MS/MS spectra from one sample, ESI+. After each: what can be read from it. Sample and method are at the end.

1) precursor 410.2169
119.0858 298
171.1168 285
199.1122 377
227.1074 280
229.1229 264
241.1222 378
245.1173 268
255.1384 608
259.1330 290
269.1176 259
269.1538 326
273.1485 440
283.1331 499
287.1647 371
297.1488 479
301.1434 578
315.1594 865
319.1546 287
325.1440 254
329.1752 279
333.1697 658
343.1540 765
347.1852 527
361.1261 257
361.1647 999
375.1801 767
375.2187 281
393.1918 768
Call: Ion C21H32NO7+, likely [M+NH4]+ of C21H28O7; structure open. Retention 540 s.

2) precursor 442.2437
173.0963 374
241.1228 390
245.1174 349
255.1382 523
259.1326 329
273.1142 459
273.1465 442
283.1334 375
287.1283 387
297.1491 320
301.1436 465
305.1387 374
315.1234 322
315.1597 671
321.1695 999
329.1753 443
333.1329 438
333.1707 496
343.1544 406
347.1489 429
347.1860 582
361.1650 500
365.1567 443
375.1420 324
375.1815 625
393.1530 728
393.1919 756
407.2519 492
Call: Ion C22H36NO8+, likely [M+NH4]+ of C22H32O8; structure open. Retention 541 s.

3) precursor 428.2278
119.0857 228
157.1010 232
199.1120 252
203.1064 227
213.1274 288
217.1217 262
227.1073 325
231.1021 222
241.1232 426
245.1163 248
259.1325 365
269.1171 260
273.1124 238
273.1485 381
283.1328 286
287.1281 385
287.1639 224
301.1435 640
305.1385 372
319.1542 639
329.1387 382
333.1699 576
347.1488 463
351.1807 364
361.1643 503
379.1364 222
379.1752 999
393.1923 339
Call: Ion C21H34NO8+, likely [M+NH4]+ of C21H30O8; structure open. Retention 550 s.

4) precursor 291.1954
95.0861 52 C7H11+
107.0860 61 C8H11+
119.0858 66 C9H11+
133.1013 99 C10H13+
149.0962 45 C10H13O+
157.1012 59 C12H13+
159.1166 40 C12H15+
161.1324 45 C12H17+
171.1170 107 C13H15+
175.1118 142 C12H15O+
185.1329 59 C14H17+
189.1274 56 C13H17O+
199.1119 44
203.1432 114 C14H19O+ (loss of C4H8O2)
211.1483 69 C16H19+ (loss of C2H8O3)
213.1282 43 C15H17O+ (loss of C3H10O2)
213.1638 116 C16H21+ (loss of C2H6O3)
215.1432 60 C15H19O+ (loss of C3H8O2)
217.1228 43 C14H17O2+ (loss of C4H10O)
227.1795 46 C17H23+ (loss of CH2O2 + H2O)
229.1588 157 C16H21O+ (loss of C2H6O2)
231.1023 54
231.1389 95 C15H19O2+ (loss of C3H8O)
231.1743 321 C16H23O+ (loss of C2H4O2)
255.1744 144 C18H23O+ (loss of 2 H2O)
259.1329 39
273.1849 999
291.1954 376 C18H27O3+ precursor
Call: Ion C18H27O3+, likely [M+H]+ of C18H26O3; structure open. Retention 546 s.

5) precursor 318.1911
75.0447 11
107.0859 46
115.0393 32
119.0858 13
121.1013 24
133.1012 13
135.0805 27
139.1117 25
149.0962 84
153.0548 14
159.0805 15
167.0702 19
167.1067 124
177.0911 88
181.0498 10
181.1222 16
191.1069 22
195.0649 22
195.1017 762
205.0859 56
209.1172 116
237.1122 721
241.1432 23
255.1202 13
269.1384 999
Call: Ion C15H28NO6+, likely [M+NH4]+ of C15H24O6; structure open. Retention 541 s.

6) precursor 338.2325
107.0861 89 C8H11+
121.1015 117 C9H13+
123.1171 308 C9H15+
145.1013 115 C11H13+
157.1020 89 C12H13+
173.1324 109 C13H17+
201.1279 94
201.1639 166 C15H21+
219.1384 102 C14H19O2+
229.1226 136
243.1380 204 C16H19O2+ (loss of C3H13NO2)
247.1339 82
261.1124 125
261.1487 149 C16H21O3+ (loss of C3H11NO)
271.1333 99
275.1646 137 C17H23O3+ (loss of C2H9NO)
275.2007 275 C18H27O2+ (loss of CH5NO2)
285.1852 100 C19H25O2+ (loss of 2 H2O + NH3)
289.1076 104
289.1438 225
293.2112 589
296.0497 104
303.1598 188
303.1959 151 C19H27O3+ (loss of H2O + NH3)
306.1363 109
321.1696 326
321.2064 999 C19H29O4+ (loss of NH3)
338.2330 266 C19H32NO4+ precursor
Call: Ion C19H32NO4+, likely [M+NH4]+ of C19H28O4; structure open. Retention 560 s.

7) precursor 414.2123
157.1012 288 C12H13+
171.1167 241 C13H15+
199.1119 236 C14H15O+
203.1066 271 C13H15O2+
217.1215 351
227.1069 418 C15H15O2+
231.1019 279
231.1375 270
241.1226 252
245.1173 523
259.1327 404
269.1178 281 C17H17O3+
273.1126 357
277.1442 359 C16H21O4+
287.1282 534 C17H19O4+
291.1229 247
301.1431 280
305.1387 622 C17H21O5+
315.1234 270 C18H19O5+ (loss of C2H13NO3)
319.1543 616 C18H23O5+ (loss of C2H9NO3)
323.1496 241 C17H23O6+ (loss of C3H9NO2)
333.1334 522
337.1649 444 C18H25O6+ (loss of C2H7NO2)
347.1492 475 C19H23O6+ (loss of CH9NO2)
347.1862 318
365.1595 999
379.1719 394
397.1865 291 C20H29O8+ (loss of NH3)
Call: Ion C20H32NO8+, likely [M+NH4]+ of C20H28O8; structure open. Retention 548 s.

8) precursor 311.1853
111.0444 51 C6H7O2+
125.0599 15
153.0546 100 C8H9O3+
163.1118 14
181.0495 42 C9H9O4+
181.1222 35
191.1066 55 C12H15O2+
209.1172 999 C12H17O3+
219.1013 19
237.1121 672
255.1226 115
293.1747 49
311.1871 36 C17H27O5+ precursor
Call: Ion C17H27O5+, likely [M+H]+ of C17H26O5; structure open. Retention 552 s.

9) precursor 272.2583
81.0705 11
85.1020 13 C6H13+
95.0860 12
104.0710 165 C4H10NO2+
109.1017 15 C8H13+
111.0441 9
121.0655 8
135.1172 11
139.0756 13
163.0754 12
163.9337 10
167.1078 13
177.0914 10
181.0862 30
195.1017 31
195.1385 39
199.0963 40
205.1221 11
212.1079 12
212.2370 45
213.1850 334 C13H25O2+ (loss of C3H9N)
213.2056 12
237.1846 8
240.1016 10
254.2485 21 C16H32NO+ (loss of H2O)
255.1222 15
255.1601 11
272.2587 999 C16H34NO2+ precursor
Call: Composition C16H34NO2+; not identified further. This scan alone may not settle the call. Retention 547 s.

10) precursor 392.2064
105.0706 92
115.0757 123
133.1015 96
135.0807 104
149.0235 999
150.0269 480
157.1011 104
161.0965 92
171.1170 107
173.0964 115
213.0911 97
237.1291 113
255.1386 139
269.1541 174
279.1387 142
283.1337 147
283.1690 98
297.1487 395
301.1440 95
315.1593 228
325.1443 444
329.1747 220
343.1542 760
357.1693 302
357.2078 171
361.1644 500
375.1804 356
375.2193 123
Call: Ion C21H30NO6+, likely [M+NH4]+ of C21H26O6; structure open. Retention 554 s.

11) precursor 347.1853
119.0859 134 C9H11+
145.1012 133 C11H13+
157.1011 183 C12H13+
159.1169 278 C12H15+
171.1169 248 C13H15+
183.1170 360 C14H15+
185.0961 258 C13H13O+
185.1324 159 C14H17+
187.1117 197 C13H15O+
195.1169 156 C15H15+
199.1121 255 C14H15O+
213.1275 275 C15H17O+
227.1071 215 C15H15O2+
227.1430 191 C16H19O+
231.1024 135 C14H15O3+
239.1800 162 C18H23+
241.1587 173 C17H21O+
255.1414 145
255.1744 463
257.1902 168 C18H25O+ (loss of C2H2O4)
269.1532 247
283.1692 392
287.1281 182 C17H19O4+ (loss of C3H8O)
287.1642 230
301.1791 499
315.1591 171
329.1741 244
347.1852 999 C20H27O5+ precursor
Call: Ion C20H27O5+, likely [M+H]+ of C20H26O5; structure open. Retention 547 s.

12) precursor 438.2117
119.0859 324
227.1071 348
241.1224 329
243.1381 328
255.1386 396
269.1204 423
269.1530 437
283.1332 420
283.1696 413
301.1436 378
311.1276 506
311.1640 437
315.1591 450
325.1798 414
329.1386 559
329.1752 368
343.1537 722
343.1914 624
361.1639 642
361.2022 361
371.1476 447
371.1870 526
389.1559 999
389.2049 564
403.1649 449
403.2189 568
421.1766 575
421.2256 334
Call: Ion C22H32NO8+, likely [M+NH4]+ of C22H28O8; structure open. Retention 540 s.

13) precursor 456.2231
107.0859 305 C8H11+
199.1120 365 C14H15O+
217.1224 305 C14H17O2+
227.1077 366 C15H15O2+
241.1237 366 C16H17O2+
259.1332 363 C16H19O3+
269.1178 339
283.1334 417
287.1283 451
297.1131 376
301.1440 438
311.1282 335 C19H19O4+
315.1232 389
315.1597 318 C19H23O4+
319.1549 360 C18H23O5+
329.1387 586 C19H21O5+
329.1758 364 C20H25O4+
343.1517 313
347.1493 630 C19H23O6+
357.1326 395
361.1649 594 C20H25O6+ (loss of C2H9NO3)
361.2023 349 C21H29O5+ (loss of CH5NO4)
375.1436 569
379.1736 348
389.1542 497
389.2058 388 C18H31NO8+•
407.1654 999
421.1787 424
Call: Composition C22H34NO9+; not identified further. Retention 544 s.

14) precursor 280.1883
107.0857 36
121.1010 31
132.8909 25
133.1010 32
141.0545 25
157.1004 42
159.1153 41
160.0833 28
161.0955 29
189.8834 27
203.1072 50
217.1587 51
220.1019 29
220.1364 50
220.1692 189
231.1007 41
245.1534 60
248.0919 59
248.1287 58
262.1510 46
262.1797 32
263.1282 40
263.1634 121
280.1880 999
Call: Best ion formula, uncertain: C14H27NNaO3+. Retention 549 s.

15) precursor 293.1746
107.0860 71 C8H11+
111.0445 81 C6H7O2+
133.1013 64 C10H13+
145.1013 101 C11H13+
149.0961 77 C10H13O+
153.0546 144 C8H9O3+
159.0805 76 C11H11O+
159.1170 74 C12H15+
163.1121 67 C11H15O+
173.0965 113 C12H13O+
173.1324 86 C13H17+
181.0496 257 C9H9O4+
187.1114 121
191.1066 277 C12H15O2+
201.0916 99
201.1275 84 C14H17O+ (loss of C3H8O3)
209.1172 715 C12H17O3+ (loss of C5H8O)
215.1071 76 C14H15O2+ (loss of C3H10O2)
215.1428 70
219.1013 171
233.1165 137
233.1522 77
237.1122 999 C13H17O4+ (loss of C4H8)
247.1694 103 C16H23O2+ (loss of CH2O2)
261.1120 79
261.1480 95
275.1645 77 C17H23O3+ (loss of H2O)
293.1753 168 C17H25O4+ precursor
Call: Ion C17H25O4+, likely [M+H]+ of C17H24O4; structure open. Retention 554 s.

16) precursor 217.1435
79.0549 102 C6H7+
81.0706 60 C6H9+
83.0498 22
83.0862 174 C6H11+
91.0548 23
93.0704 76 C7H9+
97.1017 779 C7H13+
107.0860 298 C8H11+
109.1016 21
111.0809 26
117.0703 19
125.0964 999 C8H13O+ (loss of C3H8O3)
135.0807 246 C9H11O+ (loss of C2H10O3)
143.0855 18
143.1066 26
149.1326 15
153.0912 185 C9H13O2+ (loss of C2H8O2)
157.1017 44
157.1222 96 C9H17O2+ (loss of C2H4O2)
171.1016 50 C9H15O3+ (loss of C2H6O)
171.1169 39
175.1116 17
185.0968 23
185.1175 52 C10H17O3+ (loss of CH4O)
189.0910 13
189.1277 18
199.1115 23
203.1279 530 C10H19O4+ (loss of CH2)
Call: [M+H]+ of C11H20O4, probably Dimethyl azelate, COC(=O)CCCCCCCC(=O)OC. Retention 554 s.
Chance of each structure for C11H20O4 [M+H]+: Dimethyl azelate, COC(=O)CCCCCCCC(=O)OC: 0.71; 10-Methoxy-10-oxodecanoic acid, COC(=O)CCCCCCCCC(=O)O: 0.04; something else: 0.25

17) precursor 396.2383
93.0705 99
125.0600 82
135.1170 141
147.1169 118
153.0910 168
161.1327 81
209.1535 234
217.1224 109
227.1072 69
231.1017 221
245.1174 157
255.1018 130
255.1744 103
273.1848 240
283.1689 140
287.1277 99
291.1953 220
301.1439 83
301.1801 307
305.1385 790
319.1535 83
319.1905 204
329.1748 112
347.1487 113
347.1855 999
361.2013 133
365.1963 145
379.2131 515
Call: Ion C21H34NO6+, likely [M+NH4]+ of C21H30O6; structure open. Retention 558 s.

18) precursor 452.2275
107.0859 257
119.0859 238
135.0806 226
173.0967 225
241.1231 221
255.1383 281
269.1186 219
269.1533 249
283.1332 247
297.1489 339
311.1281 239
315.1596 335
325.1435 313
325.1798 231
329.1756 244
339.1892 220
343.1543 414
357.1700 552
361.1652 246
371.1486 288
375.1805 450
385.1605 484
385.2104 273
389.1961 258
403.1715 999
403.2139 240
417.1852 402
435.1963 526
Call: Composition C23H34NO8+; not identified further. Retention 563 s.

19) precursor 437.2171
105.0706 91 C8H9+
109.0652 105 C7H9O+
119.0857 114 C9H11+
123.0814 85 C8H11O+
133.1020 87 C10H13+
145.1013 112 C11H13+
147.0815 92 C10H11O+
157.1021 89 C12H13+
211.1127 116 C15H15O+
215.1074 96 C14H15O2+
225.1292 89 C16H17O+
239.1086 90 C16H15O2+
239.1445 88 C17H19O+
241.1244 91
253.1243 93
257.1554 89 C17H21O2+
267.1393 110
285.1511 107
295.1357 85
299.1660 125 C19H23O3+
313.1458 87
327.1620 117
329.1732 100
345.1720 119 C20H25O5+ (loss of C3H8O3)
361.1995 192
405.1894 351
419.2113 87
437.2186 999 C23H33O8+ precursor
Call: Ion C23H33O8+, likely [M+H]+ of C23H32O8; structure open. Retention 562 s.

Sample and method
Source given for the study: environmental samples
MS platform: Q Exactive
Material: seawater dissolved organic matter
Extract: solid-phase extraction, PPL cartridge
Setting: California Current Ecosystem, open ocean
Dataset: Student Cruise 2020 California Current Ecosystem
Tags: DOM, Ocean, CCE
Accession: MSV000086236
